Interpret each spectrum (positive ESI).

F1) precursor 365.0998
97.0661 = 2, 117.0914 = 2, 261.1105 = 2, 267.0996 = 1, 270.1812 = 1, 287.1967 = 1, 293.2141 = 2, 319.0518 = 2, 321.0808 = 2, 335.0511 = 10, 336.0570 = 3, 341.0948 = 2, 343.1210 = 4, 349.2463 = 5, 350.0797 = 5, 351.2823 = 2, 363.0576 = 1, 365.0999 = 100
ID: C19H18NaO6+; most likely C19H18O6 as [M+Na]+. No structure assigned. Eluted at 317 s.

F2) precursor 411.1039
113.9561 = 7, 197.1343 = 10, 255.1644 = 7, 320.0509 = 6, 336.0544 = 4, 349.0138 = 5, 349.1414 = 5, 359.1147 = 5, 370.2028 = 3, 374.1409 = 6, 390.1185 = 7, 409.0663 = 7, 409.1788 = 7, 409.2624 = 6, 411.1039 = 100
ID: Ion formula probably C20H20NaO8+. This scan alone may not settle the call. Eluted at 322 s.

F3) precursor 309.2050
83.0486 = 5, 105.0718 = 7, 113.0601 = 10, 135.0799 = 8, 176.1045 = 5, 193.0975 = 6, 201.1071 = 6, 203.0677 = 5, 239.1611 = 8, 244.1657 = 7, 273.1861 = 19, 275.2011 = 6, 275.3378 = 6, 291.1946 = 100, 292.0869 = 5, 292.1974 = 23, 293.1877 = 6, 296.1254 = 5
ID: Ion formula probably C18H29O4+. Confidence 0.81. Eluted at 326 s.
Peaks:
  291.1946 = C18H27O3+ (loss of H2O)
  273.1861 = C18H25O2+ (loss of 2 H2O)
  239.1611 = C14H23O3+ (loss of C4H6O)
  135.0799 = C9H11O+ (loss of C9H18O3)
  113.0601 = C6H9O2+ (loss of C12H20O2)
  83.0486 = C5H7O+

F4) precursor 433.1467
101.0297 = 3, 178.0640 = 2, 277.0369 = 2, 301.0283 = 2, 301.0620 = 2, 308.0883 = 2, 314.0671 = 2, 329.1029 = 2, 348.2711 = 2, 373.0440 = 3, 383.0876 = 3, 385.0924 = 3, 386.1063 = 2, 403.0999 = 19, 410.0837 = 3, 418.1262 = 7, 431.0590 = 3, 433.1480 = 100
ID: Composition C22H25O9+; not identified further. This scan alone may not settle the call. Eluted at 331 s.

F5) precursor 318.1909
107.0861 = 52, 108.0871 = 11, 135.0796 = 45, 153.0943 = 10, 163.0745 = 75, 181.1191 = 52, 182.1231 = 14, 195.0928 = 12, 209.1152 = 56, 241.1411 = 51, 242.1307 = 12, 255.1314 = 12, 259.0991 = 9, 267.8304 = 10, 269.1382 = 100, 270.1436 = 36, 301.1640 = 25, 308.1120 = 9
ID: C15H28NO6+; most likely C15H24O6 as [M+NH4]+. No structure assigned. This scan alone may not settle the call. Confidence 0.92. Eluted at 341 s.
Peaks:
  301.1640 = C15H25O6+ (loss of NH3)
  269.1382 = C14H21O5+ (loss of CH7NO)
  241.1411 = C13H21O4+ (loss of C2H7NO2)
  209.1152 = C12H17O3+ (loss of C3H11NO3)
  163.0745 = C10H11O2+ (loss of C5H17NO4)
  135.0796 = C9H11O+ (loss of C6H17NO5)
  107.0861 = C8H11+

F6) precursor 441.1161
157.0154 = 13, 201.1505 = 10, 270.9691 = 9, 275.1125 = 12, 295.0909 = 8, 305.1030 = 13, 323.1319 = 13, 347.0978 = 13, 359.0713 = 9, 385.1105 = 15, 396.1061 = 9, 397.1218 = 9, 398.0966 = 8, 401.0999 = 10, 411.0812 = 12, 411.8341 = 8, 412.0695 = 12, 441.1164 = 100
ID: Ion formula probably C21H22NaO9+. This scan alone may not settle the call. Eluted at 341 s.

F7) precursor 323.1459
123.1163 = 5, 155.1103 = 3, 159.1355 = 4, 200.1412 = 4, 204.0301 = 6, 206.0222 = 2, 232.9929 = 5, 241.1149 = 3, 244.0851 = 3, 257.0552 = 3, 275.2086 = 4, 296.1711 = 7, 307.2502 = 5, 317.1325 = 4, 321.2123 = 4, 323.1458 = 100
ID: Composition C15H24NaO6+; not identified further. This ion alone may not settle the call. Eluted at 343 s.

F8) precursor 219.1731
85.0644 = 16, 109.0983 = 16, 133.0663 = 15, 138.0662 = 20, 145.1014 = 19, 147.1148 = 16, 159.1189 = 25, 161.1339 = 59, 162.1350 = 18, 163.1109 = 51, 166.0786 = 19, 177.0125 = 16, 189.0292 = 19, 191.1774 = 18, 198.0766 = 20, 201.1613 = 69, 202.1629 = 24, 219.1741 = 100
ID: Ion formula probably C15H23O+. Some main peaks are unassigned, so the spectrum may be mixed. Eluted at 350 s.

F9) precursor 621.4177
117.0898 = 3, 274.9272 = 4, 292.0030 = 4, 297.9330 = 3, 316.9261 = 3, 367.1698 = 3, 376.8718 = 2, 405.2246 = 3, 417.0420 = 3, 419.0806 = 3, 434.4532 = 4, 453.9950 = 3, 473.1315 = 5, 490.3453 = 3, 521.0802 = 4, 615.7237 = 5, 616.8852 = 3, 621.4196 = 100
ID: Composition C30H62NaO11+; not identified further. This ion alone may not settle the call. Eluted at 352 s.

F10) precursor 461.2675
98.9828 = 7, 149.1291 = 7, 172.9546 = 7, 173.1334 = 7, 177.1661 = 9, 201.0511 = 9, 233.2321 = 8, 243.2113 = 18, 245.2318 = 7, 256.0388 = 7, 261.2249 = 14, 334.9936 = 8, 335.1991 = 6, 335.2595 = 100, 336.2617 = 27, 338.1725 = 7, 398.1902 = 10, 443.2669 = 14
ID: Ion formula probably C23H42O7P+. Class: Glycerophospholipids. Confidence 0.59. Eluted at 357 s.
Possible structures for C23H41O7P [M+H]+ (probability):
  CCC=CCC=CCC=CCCCCCCCC(=O)OCC(O)COP(=O)(O)OCC: 0.30
  CCCCCC=CCC=CCC=CCCCCC(=O)OCC(O)COP(=O)(O)OCC: 0.14
  none of these: 0.56
Peaks:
  335.2595 = C21H35O3+ (loss of C2H7O4P)
  335.1991 = C16H32O5P+ (loss of C7H10O2)
  243.2113 = C18H27+
  201.0511 = C5H14O6P+
  173.1334 = C13H17+
  98.9828 = H4O4P+

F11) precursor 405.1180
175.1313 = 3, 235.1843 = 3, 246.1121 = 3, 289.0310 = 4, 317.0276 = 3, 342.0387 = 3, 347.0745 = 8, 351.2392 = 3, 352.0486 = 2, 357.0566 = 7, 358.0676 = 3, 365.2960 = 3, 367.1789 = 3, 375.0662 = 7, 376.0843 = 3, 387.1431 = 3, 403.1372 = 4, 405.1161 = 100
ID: Ion formula probably C20H21O9+. Eluted at 358 s.

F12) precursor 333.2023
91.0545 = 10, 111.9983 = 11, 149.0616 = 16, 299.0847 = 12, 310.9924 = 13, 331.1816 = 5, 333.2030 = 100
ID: Ion formula probably C20H29O4+. This scan alone may not settle the call. Eluted at 360 s.

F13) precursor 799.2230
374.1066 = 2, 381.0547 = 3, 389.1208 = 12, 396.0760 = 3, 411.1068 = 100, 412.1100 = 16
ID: Composition C40H40NaO16+; not identified further. This scan alone may not settle the call. Confidence 0.96. Eluted at 361 s.

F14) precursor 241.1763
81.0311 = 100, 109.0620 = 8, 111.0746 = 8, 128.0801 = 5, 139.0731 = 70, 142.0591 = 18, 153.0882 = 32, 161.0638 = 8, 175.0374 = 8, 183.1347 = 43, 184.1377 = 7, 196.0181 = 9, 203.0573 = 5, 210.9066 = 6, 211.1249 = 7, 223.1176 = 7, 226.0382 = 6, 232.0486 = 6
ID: No formula scored well. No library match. Eluted at 365 s.

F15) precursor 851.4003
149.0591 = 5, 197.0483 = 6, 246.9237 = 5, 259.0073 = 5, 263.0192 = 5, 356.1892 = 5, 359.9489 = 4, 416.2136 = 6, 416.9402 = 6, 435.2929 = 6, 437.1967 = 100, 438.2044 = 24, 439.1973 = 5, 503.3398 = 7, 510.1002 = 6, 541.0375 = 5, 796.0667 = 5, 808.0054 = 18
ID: Ion formula probably C48H60NaO12+. This scan alone may not settle the call. Confidence 0.77. Eluted at 370 s.
Peaks:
  541.0375 = C26H14NaO12+
  503.3398 = C30H47O6+
  435.2929 = C22H43O8+
  263.0192 = C12H7O7+
  149.0591 = C9H9O2+

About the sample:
Organism: Citrus sinensis
Instrument: maXis 4G
Material: leaf
Extract: ethanol (100%)
Data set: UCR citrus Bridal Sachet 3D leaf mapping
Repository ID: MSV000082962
